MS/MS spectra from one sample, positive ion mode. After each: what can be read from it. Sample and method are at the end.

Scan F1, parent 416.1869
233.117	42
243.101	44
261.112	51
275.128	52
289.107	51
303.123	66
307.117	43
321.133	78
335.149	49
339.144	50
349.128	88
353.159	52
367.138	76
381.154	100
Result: Likely calcium adduct ion: CaC14H36N2O7S+. Confidence 0.68. Elutes at 4.4 min.

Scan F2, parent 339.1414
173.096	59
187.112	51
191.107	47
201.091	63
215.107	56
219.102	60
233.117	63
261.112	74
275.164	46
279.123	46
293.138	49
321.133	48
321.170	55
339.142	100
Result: Likely calcium adduct ion: CaC17H28O2Cl+. Confidence 0.50. Elutes at 4.4 min.

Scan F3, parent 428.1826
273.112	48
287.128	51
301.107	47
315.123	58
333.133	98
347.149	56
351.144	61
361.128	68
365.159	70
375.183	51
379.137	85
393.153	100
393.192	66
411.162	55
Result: Likely metal adduct ion. Confidence 0.55. Elutes at 4.4 min.

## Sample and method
Source given for the study: environmental samples
Instrument: Q Exactive
Study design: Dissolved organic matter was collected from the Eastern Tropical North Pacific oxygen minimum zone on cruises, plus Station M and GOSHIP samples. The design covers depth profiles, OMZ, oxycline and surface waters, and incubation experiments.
Extract: solid phase extraction (PPL), methanol
Method: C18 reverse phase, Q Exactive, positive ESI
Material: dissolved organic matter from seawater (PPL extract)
Title: Lab ETNP 2017 and 2018
Tags: DOM, marine metabolomes
